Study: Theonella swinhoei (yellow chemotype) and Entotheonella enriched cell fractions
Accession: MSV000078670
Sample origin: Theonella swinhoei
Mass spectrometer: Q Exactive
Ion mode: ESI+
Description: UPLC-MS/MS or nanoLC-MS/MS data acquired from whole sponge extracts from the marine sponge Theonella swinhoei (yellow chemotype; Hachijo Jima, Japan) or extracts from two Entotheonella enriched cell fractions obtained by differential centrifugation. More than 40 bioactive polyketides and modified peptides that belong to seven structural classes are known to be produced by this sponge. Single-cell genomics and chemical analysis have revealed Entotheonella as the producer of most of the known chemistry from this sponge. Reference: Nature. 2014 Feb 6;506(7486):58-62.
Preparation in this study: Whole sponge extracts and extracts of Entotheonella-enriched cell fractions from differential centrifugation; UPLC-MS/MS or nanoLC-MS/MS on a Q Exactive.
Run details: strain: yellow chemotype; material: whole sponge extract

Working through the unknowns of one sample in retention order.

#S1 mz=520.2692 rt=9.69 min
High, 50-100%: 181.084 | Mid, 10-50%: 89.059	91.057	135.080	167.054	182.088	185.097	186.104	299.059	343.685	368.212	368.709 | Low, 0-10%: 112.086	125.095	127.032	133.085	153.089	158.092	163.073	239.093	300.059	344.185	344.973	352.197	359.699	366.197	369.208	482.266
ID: Small ions: 135.080 C9H11O+, 133.085 C6H13O3+, 112.086 C5H10N3+, 89.059 C4H9O2+.

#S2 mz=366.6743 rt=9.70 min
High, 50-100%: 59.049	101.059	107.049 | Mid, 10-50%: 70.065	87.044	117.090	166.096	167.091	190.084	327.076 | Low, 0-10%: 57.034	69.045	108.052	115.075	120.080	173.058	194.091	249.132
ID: Small ions: 166.096 C8H12N3O+, 120.080 C8H10N+, 117.090 C6H13O2+, 115.075 C6H11O2+, 107.049 C7H7O+, 101.059 C5H9O2+, 87.044 C4H7O2+, 70.065 C4H8N+, 59.049 C3H7O+.

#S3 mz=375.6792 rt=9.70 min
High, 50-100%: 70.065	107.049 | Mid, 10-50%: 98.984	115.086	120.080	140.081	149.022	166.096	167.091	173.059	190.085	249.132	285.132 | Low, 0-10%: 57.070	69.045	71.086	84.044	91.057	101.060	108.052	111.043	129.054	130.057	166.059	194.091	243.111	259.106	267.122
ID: Small ions: 166.096 C8H12N3O+, 140.081 C6H10N3O+, 129.054 C6H9O3+, 120.080 C8H10N+, 115.086 C5H11N2O+, 111.043 C6H7O2+, 107.049 C7H7O+, 101.060 C5H9O2+, 84.044 C4H6NO+, 71.086 C5H11+, 70.065 C4H8N+, 69.045 C3H5N2+.

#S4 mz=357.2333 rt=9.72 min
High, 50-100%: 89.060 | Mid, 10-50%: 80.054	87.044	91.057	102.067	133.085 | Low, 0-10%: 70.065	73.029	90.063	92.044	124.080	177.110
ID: Small ions: 133.085 C6H13O3+, 89.060 C4H9O2+, 87.044 C4H7O2+.

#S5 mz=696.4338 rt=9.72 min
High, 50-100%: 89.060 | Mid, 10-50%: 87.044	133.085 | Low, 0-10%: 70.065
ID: Likely HO-PEG15-OH, OCCOCCOCCOCCOCCOCCOCCOCCOCCOCCOCCOCCOCCOCCOCCO (C30H62O16, [M+NH4]+). Likely class: Organooxygen compounds. Confidence 0.87.
Candidates for C30H62O16 [M+NH4]+, with the chance of each: HO-PEG15-OH, OCCOCCOCCOCCOCCOCCOCCOCCOCCOCCOCCOCCOCCOCCOCCO: 0.87; something else: 0.13
Assigned peaks: 87.044: C4H7O2+; 89.060: C4H9O2+ (piece *CCOCCO); 133.085: C6H13O3+ (piece *CCOCCOCCO)

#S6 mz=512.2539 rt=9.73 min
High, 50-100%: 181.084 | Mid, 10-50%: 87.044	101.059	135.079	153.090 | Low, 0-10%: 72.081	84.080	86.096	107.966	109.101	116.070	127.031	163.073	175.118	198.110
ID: Small ions: 101.059 C5H9O2+, 87.044 C4H7O2+, 86.096 C5H12N+.

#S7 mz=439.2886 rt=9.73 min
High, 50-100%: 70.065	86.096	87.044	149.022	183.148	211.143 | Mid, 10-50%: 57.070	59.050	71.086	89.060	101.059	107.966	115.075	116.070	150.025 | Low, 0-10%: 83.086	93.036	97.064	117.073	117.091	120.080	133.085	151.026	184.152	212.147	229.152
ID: Small ions: 116.070 C5H10NO2+, 115.075 C6H11O2+, 101.059 C5H9O2+, 97.064 C6H9O+, 89.060 C4H9O2+, 87.044 C4H7O2+, 86.096 C5H12N+, 70.065 C4H8N+.

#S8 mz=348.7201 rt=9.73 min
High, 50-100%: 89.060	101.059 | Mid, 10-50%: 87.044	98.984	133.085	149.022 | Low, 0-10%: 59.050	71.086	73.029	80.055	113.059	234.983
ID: Small ions: 133.085 C6H13O3+, 113.059 C6H9O2+, 101.059 C5H9O2+, 89.060 C4H9O2+, 87.044 C4H7O2+, 73.029 C3H5O2+, 71.086 C5H11+.

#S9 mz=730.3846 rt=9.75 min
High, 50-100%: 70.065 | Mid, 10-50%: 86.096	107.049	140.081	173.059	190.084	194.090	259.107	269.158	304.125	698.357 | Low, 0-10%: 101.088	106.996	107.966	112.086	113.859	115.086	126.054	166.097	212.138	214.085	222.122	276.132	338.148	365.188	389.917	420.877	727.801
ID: Small ions: 166.097 C8H12N3O+, 140.081 C6H10N3O+, 126.054 C6H8NO2+, 115.086 C5H11N2O+, 112.086 C5H10N3+, 107.049 C7H7O+, 86.096 C5H12N+, 70.065 C4H8N+.

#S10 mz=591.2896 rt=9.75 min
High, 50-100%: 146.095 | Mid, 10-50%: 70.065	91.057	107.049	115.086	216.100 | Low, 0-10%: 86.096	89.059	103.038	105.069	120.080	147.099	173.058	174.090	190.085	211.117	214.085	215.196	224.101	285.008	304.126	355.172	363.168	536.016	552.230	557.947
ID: Small ions: 146.095 C10H12N+, 120.080 C8H10N+, 115.086 C5H11N2O+, 107.049 C7H7O+, 105.069 C8H9+, 86.096 C5H12N+.

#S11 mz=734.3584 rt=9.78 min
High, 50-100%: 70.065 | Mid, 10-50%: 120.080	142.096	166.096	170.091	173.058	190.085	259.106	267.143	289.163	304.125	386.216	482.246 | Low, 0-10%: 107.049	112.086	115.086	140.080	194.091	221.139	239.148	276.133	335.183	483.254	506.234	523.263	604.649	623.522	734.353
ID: Small ions: 170.091 C7H12N3O2+, 142.096 C6H12N3O+, 120.080 C8H10N+, 107.049 C7H7O+, 70.065 C4H8N+.

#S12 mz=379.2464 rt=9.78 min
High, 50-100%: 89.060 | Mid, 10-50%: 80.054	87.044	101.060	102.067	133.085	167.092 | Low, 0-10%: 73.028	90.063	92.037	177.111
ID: Tentative formulas, best first: C22H35O5+ (56% of fragment height). Small ions: 167.092 C7H11N4O+, 133.085 C6H13O3+, 101.060 C5H9O2+, 89.060 C4H9O2+, 87.044 C4H7O2+, 73.028 C3H5O2+.

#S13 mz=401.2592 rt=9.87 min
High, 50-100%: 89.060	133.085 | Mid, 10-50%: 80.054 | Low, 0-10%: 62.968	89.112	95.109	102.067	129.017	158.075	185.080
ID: Small ions: 133.085 C6H13O3+, 89.060 C4H9O2+.

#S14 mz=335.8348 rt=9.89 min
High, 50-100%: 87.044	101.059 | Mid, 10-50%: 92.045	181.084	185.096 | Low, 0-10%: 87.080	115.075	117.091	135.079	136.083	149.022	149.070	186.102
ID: Small ions: 117.091 C6H13O2+, 115.075 C6H11O2+, 101.059 C5H9O2+, 87.044 C4H7O2+.

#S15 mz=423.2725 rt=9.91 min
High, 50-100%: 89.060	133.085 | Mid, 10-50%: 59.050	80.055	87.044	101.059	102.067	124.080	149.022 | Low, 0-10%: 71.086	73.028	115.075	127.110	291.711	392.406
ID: Tentative formulas, best first: C24H39O6+ (68% of fragment height). Small ions: 115.075 C6H11O2+, 101.059 C5H9O2+, 89.060 C4H9O2+, 87.044 C4H7O2+, 73.028 C3H5O2+.

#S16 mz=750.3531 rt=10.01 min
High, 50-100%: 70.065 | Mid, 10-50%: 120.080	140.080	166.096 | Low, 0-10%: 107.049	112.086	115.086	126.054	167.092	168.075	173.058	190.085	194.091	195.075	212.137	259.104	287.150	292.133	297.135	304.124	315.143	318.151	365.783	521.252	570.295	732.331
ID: Best ion formula, uncertain: C36H48N9O9+. Confidence 0.81.
Assigned peaks: 70.065: C4H8N+; 107.049: C7H7O+; 112.086: C5H10N3+; 115.086: C5H11N2O+; 120.080: C8H10N+; 126.054: C6H8NO2+; 166.096: C8H12N3O+; 167.092: C7H11N4O+; 190.085: C11H12NO2+; 194.091: C9H12N3O2+; 195.075: C9H11N2O3+; 259.104: C10H11N8O+; 287.150: C15H19N4O2+; 292.133: C19H18NO2+; 318.151: C10H20N7O5+

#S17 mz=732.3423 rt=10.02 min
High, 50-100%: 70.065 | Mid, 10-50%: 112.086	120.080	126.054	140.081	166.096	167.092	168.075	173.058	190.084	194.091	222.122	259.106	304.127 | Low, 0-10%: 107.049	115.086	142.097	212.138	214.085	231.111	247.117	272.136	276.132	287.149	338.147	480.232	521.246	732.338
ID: [M+H]+ of C36H45N9O8; a weak lead is cyclotheonamide A, N=C(N)NCCCC1NC(=O)C2CCCN2C(=O)C(NC=O)CNC(=O)C=CC(Cc2ccc(O)cc2)NC(=O)C(Cc2ccccc2)NC(=O)C1=O or something close to it. Likely class: Carboxylic acids and derivatives. Confidence 0.51.
Candidates for C36H45N9O8 [M+H]+, with the chance of each: cyclotheonamide A, N=C(N)NCCCC1NC(=O)C2CCCN2C(=O)C(NC=O)CNC(=O)C=CC(Cc2ccc(O)cc2)NC(=O)C(Cc2ccccc2)NC(=O)C1=O: 0.42; N=C(N)N1CCCC2NC(=O)C3CCCN3C(=O)C(NC=O)CNC(=O)C=CC(Cc3ccc(O)cc3)NC(=O)C(Cc3ccccc3)NC(=O)C21O: 0.05; NC1=NC(=O)C2(O)C(NC(=O)C3CCCN3C(=O)C(CNC(=O)CC3NC(Cc4ccccc4)C(=O)NC3Cc3ccc(O)cc3)NC=O)CCCN12: 0.03; NC1=NC(=O)C2(O)C(NC(=O)C3CCCN3C(=O)C(CNC(=O)C=CC(Cc3ccc(O)cc3)NC(=O)C(N)Cc3ccccc3)NC=O)CCCN12: 0.03; something else: 0.47
Assigned peaks: 70.065: C4H8N+; 107.049: C7H7O+; 112.086: C5H10N3+; 115.086: C5H11N2O+; 120.080: C8H10N+; 126.054: C6H8NO2+; 140.081: C6H10N3O+; 142.097: C6H12N3O+; 166.096: C8H12N3O+; 167.092: C7H11N4O+; 168.075: C7H10N3O2+; 173.058: C11H9O2+; 190.084: C11H12NO2+; 194.091: C9H12N3O2+; 212.138: C10H18N3O2+; 214.085: C13H12NO2+; 222.122: C11H16N3O2+; 231.111: C13H15N2O2+; 259.106: C14H15N2O3+; 272.136: C11H14N9+; 276.132: C14H18N3O3+; 287.149: C15H19N4O2+; 304.127: C15H18N3O4+; 338.147: C19H20N3O3+; 732.338: C36H46N9O8+ (precursor)

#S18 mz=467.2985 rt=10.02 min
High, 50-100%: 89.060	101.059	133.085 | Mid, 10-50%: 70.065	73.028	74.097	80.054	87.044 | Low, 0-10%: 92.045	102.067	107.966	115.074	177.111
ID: Small ions: 133.085 C6H13O3+, 101.059 C5H9O2+, 89.060 C4H9O2+, 87.044 C4H7O2+, 74.097 C4H12N+, 73.028 C3H5O2+, 70.065 C4H8N+.

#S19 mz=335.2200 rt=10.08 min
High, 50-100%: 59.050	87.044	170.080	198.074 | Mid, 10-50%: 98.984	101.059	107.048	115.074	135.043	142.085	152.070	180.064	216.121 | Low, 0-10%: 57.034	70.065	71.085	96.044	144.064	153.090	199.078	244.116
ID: Small ions: 115.074 C6H11O2+, 107.048 C7H7O+, 101.059 C5H9O2+, 96.044 C5H6NO+, 87.044 C4H7O2+, 71.085 C5H11+, 70.065 C4H8N+, 57.034 C3H5O+.
